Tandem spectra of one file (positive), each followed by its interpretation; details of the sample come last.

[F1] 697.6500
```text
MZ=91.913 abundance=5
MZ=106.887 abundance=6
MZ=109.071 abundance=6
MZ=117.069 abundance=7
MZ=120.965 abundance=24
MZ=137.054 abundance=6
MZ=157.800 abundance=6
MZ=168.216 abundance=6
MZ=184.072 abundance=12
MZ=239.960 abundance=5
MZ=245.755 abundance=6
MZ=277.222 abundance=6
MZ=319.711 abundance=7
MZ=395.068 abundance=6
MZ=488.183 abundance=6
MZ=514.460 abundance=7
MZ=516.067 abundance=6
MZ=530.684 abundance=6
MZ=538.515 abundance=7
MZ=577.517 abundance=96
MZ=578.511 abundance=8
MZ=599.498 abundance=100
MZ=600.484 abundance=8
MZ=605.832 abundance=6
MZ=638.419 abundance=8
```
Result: Likely inorganic or metal-containing ion. Observed at 41.4 min.

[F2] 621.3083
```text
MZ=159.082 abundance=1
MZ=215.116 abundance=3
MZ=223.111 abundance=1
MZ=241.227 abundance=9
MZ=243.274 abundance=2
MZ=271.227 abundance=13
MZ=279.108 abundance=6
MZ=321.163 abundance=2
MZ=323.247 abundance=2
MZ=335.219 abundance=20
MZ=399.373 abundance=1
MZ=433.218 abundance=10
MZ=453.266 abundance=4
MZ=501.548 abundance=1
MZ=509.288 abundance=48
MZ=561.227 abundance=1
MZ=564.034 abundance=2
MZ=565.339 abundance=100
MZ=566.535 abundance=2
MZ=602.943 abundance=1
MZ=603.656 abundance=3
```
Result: Ion formula C33H51O7P2+; adduct and structure open. A better scan would help confirm this. Observed at 41.6 min.

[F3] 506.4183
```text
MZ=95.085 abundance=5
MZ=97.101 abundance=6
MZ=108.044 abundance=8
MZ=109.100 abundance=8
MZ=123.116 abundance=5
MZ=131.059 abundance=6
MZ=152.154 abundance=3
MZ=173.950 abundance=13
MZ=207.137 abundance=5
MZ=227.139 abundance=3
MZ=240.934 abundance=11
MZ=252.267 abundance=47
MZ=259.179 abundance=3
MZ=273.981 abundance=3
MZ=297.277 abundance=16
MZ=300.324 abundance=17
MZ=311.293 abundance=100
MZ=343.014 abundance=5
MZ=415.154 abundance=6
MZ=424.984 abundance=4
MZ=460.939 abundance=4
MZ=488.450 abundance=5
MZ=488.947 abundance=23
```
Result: By mass alone: 131.059 C8H7N2+, 123.116 C9H15+, 109.100 C8H13+, 97.101 C7H13+, 95.085 C7H11+. Candidate ion formulas, none certain: C31H56NO4+ 0.37. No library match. Observed at 41.9 min.

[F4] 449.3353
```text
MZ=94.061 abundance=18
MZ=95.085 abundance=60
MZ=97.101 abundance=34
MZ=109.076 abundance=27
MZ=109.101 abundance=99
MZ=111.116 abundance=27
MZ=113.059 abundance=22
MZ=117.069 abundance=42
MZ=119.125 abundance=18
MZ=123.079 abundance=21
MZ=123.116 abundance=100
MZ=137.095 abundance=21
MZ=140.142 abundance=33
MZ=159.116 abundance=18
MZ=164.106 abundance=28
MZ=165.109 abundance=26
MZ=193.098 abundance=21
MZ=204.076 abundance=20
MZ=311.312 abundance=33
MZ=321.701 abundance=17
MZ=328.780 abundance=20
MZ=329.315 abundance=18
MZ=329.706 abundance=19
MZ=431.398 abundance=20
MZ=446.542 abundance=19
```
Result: Candidate ion formulas, none certain: C26H45N2O4+ 0.67. If right, neutral C26H44N2O4, [M+H]+. Assuming C26H45N2O4+: fragments: 329.315 C19H41N2O2+, 164.106 C10H14NO+, 159.116 C12H15+, 140.142 C9H18N+, 137.095 C9H13O+, 123.116 C9H15+, 123.079 C8H11O+, 117.069 C9H9+, 113.059 C6H9O2+, 111.116 C8H15+, 109.101 C8H13+, 109.076 C6H9N2+, 97.101 C7H13+, 95.085 C7H11+. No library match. Observed at 41.9 min.

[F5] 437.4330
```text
MZ=95.085 abundance=44 label=C7H11+
MZ=97.101 abundance=75 label=C7H13+
MZ=98.984 abundance=4
MZ=107.085 abundance=4
MZ=109.101 abundance=100 label=C8H13+
MZ=111.116 abundance=78 label=C8H15+
MZ=121.100 abundance=5 label=C9H13+
MZ=123.116 abundance=69 label=C9H15+
MZ=125.132 abundance=31 label=C9H17+
MZ=127.111 abundance=18 label=C8H15O+
MZ=135.116 abundance=6 label=C10H15+
MZ=137.132 abundance=47 label=C10H17+
MZ=139.147 abundance=8 label=C10H19+
MZ=149.131 abundance=16 label=C11H17+
MZ=151.147 abundance=57 label=C11H19+
MZ=153.163 abundance=4 label=C11H21+
MZ=163.147 abundance=6 label=C12H19+
MZ=165.163 abundance=22 label=C12H21+
MZ=167.142 abundance=3
MZ=177.163 abundance=5 label=C13H21+
MZ=179.178 abundance=9 label=C13H23+
MZ=191.178 abundance=19 label=C14H23+
MZ=193.194 abundance=12 label=C14H25+
MZ=205.193 abundance=4 label=C15H25+
MZ=207.209 abundance=5 label=C15H27+
MZ=233.225 abundance=6 label=C17H29+
MZ=235.240 abundance=3
MZ=437.432 abundance=6 label=precursor
```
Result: C29H57O2+; most likely C29H56O2 as [M+H]+. No structure assigned. Observed at 42.0 min.

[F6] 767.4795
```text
MZ=93.069 abundance=3
MZ=95.085 abundance=12 label=C7H11+
MZ=97.101 abundance=5 label=C7H13+
MZ=107.085 abundance=3
MZ=109.100 abundance=8 label=C8H13+
MZ=120.965 abundance=74
MZ=121.100 abundance=7 label=C9H13+
MZ=123.116 abundance=5 label=C9H15+
MZ=133.100 abundance=3
MZ=135.116 abundance=5 label=C10H15+
MZ=137.132 abundance=3
MZ=149.131 abundance=3
MZ=176.991 abundance=3
MZ=195.002 abundance=17 label=C3H9NaO6P+
MZ=237.220 abundance=3
MZ=285.240 abundance=4 label=C17H33O3+
MZ=309.240 abundance=20 label=C19H33O3+
MZ=311.256 abundance=100 label=C19H35O3+
MZ=331.223 abundance=3
MZ=333.238 abundance=7 label=C19H34NaO3+
MZ=337.271 abundance=80
MZ=339.287 abundance=18 label=C21H39O3+
MZ=359.253 abundance=11 label=C21H36NaO3+
MZ=413.205 abundance=3
MZ=429.198 abundance=5 label=C19H35NaO7P+
MZ=431.214 abundance=26
MZ=457.229 abundance=23 label=C21H39NaO7P+
MZ=459.246 abundance=3
```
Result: C40H73NaO10P+; most likely C40H73O10P as [M+Na]+. No structure assigned. Observed at 42.0 min.

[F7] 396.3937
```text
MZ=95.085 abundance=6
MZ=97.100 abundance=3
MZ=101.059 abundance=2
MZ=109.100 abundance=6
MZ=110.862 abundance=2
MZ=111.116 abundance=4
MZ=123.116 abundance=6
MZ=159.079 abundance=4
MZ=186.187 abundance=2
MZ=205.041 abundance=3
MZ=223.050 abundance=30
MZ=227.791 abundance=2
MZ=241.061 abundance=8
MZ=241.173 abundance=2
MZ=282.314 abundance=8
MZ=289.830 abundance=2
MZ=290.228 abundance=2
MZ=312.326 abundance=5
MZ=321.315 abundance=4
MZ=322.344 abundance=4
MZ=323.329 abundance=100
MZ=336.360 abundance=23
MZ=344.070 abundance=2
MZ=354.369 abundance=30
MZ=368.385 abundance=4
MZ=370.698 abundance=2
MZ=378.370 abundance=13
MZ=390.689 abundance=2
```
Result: By mass alone: 123.116 C9H15+, 109.100 C8H13+, 95.085 C7H11+. Formula: undetermined. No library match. Observed at 42.1 min.

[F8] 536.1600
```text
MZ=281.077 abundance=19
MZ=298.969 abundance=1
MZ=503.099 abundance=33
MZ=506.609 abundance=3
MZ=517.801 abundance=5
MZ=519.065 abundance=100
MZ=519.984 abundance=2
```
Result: Likely siloxane background ion. A better scan would help confirm this. Observed at 42.2 min.

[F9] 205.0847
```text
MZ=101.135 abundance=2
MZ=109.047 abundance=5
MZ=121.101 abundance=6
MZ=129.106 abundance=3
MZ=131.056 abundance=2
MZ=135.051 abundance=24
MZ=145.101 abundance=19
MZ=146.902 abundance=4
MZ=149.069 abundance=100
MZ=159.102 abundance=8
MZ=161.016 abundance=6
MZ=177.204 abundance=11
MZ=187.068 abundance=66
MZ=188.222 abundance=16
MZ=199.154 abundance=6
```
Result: Ion formula C12H13O3+; adduct and structure open. A better scan would help confirm this. Much of the strong signal is not assigned to this ion. Observed at 42.4 min.

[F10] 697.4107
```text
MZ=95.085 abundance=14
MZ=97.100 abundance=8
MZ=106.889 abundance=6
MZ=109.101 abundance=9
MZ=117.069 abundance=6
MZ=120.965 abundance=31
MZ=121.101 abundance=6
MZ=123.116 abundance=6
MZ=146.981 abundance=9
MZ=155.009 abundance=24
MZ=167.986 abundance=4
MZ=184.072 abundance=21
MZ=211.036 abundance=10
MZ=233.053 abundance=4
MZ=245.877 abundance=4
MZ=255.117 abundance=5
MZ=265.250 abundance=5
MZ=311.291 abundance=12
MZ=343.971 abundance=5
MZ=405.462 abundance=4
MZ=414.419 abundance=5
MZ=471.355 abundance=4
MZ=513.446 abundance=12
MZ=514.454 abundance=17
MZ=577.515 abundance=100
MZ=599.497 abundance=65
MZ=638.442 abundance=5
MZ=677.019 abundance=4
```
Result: By mass alone: 123.116 C9H15+, 121.101 C9H13+, 117.069 C9H9+, 109.101 C8H13+, 97.100 C7H13+, 95.085 C7H11+. Formula: undetermined. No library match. Observed at 42.4 min.

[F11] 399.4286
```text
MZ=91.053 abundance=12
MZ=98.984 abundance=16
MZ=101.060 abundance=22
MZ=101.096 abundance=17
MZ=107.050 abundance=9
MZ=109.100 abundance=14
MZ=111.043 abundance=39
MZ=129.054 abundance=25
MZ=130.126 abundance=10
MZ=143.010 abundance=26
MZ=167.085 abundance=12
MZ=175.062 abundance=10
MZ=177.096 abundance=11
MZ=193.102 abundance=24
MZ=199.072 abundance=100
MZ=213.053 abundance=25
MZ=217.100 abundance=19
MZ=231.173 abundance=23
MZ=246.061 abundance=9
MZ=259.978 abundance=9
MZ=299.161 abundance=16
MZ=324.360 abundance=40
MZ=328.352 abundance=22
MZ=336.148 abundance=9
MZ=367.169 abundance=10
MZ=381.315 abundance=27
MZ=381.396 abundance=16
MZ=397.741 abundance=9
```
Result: By mass alone: 129.054 C6H9O3+, 109.100 C8H13+, 101.096 C6H13O+, 101.060 C5H9O2+, 91.053 C7H7+. Formula: undetermined. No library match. Observed at 42.5 min.

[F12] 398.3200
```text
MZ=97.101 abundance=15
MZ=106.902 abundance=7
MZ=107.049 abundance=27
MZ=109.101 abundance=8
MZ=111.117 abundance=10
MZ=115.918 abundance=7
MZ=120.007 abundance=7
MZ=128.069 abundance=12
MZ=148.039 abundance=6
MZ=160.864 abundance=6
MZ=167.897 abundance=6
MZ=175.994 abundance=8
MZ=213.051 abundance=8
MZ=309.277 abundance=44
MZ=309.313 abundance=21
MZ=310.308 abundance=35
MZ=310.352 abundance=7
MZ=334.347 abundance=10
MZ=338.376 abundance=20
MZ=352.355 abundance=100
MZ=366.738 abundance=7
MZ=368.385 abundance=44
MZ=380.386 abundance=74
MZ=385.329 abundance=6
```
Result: By mass alone: 111.117 C8H15+, 109.101 C8H13+, 97.101 C7H13+. Formula: undetermined. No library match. Observed at 42.7 min.

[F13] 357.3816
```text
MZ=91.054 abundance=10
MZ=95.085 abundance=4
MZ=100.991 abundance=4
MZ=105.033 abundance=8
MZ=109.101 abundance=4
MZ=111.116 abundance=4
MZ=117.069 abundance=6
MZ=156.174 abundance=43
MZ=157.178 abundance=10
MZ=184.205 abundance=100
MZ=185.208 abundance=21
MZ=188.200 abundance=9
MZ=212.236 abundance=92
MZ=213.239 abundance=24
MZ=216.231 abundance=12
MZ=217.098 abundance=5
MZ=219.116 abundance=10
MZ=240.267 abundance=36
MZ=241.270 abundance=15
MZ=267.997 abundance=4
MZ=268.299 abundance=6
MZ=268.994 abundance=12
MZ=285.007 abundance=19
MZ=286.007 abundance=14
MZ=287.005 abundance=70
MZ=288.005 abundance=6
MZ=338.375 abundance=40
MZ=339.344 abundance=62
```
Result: By mass alone: 156.174 C10H22N+, 117.069 C9H9+, 91.054 C7H7+. Formula: undetermined. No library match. Observed at 42.7 min.

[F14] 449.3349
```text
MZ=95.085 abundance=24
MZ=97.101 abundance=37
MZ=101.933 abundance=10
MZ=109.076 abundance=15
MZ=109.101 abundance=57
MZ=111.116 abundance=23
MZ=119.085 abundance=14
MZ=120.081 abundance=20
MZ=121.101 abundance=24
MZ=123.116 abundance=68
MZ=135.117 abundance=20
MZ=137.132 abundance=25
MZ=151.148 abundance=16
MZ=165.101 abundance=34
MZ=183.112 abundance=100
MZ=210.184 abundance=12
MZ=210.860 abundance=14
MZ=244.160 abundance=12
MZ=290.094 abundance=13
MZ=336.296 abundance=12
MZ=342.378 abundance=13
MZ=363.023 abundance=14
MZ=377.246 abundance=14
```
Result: Candidate ion formulas, none certain: C26H45N2O4+ 0.61. If right, neutral C26H44N2O4, [M+H]+. Assuming C26H45N2O4+: main product ions: 210.184 C13H24NO+, 183.112 C9H15N2O2+, 165.101 C9H13N2O+, 151.148 C11H19+, 137.132 C10H17+, 135.117 C10H15+, 123.116 C9H15+, 121.101 C9H13+, 120.081 C8H10N+, 119.085 C9H11+, 111.116 C8H15+, 109.101 C8H13+, 109.076 C6H9N2+, 97.101 C7H13+, 95.085 C7H11+. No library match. Observed at 43.0 min.

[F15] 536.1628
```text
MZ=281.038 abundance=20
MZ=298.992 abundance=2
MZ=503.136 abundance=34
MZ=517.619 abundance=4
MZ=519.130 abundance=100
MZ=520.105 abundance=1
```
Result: Likely siloxane background ion. A better scan would help confirm this. Observed at 43.3 min.

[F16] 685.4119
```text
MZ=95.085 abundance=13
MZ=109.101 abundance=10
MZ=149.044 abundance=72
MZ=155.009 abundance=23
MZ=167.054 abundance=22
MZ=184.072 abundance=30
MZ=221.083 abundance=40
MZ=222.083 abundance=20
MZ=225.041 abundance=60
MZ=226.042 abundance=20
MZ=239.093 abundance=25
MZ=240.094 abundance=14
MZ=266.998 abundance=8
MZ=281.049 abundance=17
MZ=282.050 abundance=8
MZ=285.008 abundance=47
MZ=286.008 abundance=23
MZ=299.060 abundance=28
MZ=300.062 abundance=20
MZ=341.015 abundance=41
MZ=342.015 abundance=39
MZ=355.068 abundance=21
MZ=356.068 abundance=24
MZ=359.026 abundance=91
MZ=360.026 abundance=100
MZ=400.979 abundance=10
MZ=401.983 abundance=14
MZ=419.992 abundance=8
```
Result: By mass alone: 109.101 C8H13+, 95.085 C7H11+. Formula: undetermined. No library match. Observed at 43.4 min.

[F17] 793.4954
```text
MZ=95.085 abundance=3
MZ=109.101 abundance=2
MZ=120.965 abundance=50
MZ=121.101 abundance=2
MZ=123.116 abundance=1
MZ=176.991 abundance=2
MZ=184.072 abundance=8
MZ=185.075 abundance=1
MZ=195.002 abundance=8 label=C3H9NaO6P+
MZ=245.226 abundance=2
MZ=263.234 abundance=2
MZ=311.256 abundance=14 label=C19H35O3+
MZ=333.238 abundance=2
MZ=335.256 abundance=4 label=C21H35O3+
MZ=337.272 abundance=100 label=C21H37O3+
MZ=339.288 abundance=5 label=C21H39O3+
MZ=357.237 abundance=1
MZ=359.254 abundance=25 label=C21H36NaO3+
MZ=363.287 abundance=12
MZ=385.269 abundance=4
MZ=431.215 abundance=9
MZ=439.220 abundance=3
MZ=455.214 abundance=3
MZ=457.230 abundance=71
MZ=459.243 abundance=3
MZ=483.245 abundance=10
```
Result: Best ion formula, uncertain: C42H75NaO10P+. Observed at 43.4 min.

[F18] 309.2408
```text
MZ=91.054 abundance=30 label=C7H7+
MZ=93.069 abundance=27 label=C7H9+
MZ=95.049 abundance=6 label=C6H7O+
MZ=95.085 abundance=97 label=C7H11+
MZ=97.064 abundance=11 label=C6H9O+
MZ=97.101 abundance=23 label=C7H13+
MZ=105.033 abundance=30 label=C7H5O+
MZ=105.069 abundance=22 label=C8H9+
MZ=107.085 abundance=19 label=C8H11+
MZ=109.064 abundance=11 label=C7H9O+
MZ=109.101 abundance=55 label=C8H13+
MZ=111.116 abundance=6 label=C8H15+
MZ=119.085 abundance=36 label=C9H11+
MZ=121.100 abundance=17 label=C9H13+
MZ=123.080 abundance=17 label=C8H11O+
MZ=123.116 abundance=24 label=C9H15+
MZ=133.100 abundance=29 label=C10H13+
MZ=135.116 abundance=13 label=C10H15+
MZ=137.095 abundance=12 label=C9H13O+
MZ=137.132 abundance=12 label=C10H17+
MZ=147.116 abundance=14 label=C11H15+
MZ=151.147 abundance=8 label=C11H19+
MZ=161.131 abundance=11 label=C12H17+
MZ=205.100 abundance=9
MZ=217.194 abundance=10 label=C16H25+
MZ=231.116 abundance=16
MZ=235.205 abundance=8 label=C16H27O+
MZ=309.240 abundance=100 label=precursor
```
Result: Tentatively the lipid MG 16:2 (C19H34O4, [M+H-H2O]+). Observed at 43.8 min.

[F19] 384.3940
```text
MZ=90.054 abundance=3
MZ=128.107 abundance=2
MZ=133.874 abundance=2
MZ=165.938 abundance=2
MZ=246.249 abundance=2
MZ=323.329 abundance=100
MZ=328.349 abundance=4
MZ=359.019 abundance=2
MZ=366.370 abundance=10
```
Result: Candidate ion formulas, none certain: C23H50N3O+ 0.13. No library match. Observed at 43.9 min.

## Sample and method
Organism: Homo sapiens
Mass spectrometer: LTQ Orbitrap Velos
Study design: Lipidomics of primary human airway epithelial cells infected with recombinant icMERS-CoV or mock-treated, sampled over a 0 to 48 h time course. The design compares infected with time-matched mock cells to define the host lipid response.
Time: 48 h
Method: lipidomics, positive mode, LC-MS/MS, LTQ Orbitrap Velos
Material: primary human airway epithelial cells
Extract: MPLEx chloroform/methanol, lipid phase
Treatment: icMERS-CoV infection
Title: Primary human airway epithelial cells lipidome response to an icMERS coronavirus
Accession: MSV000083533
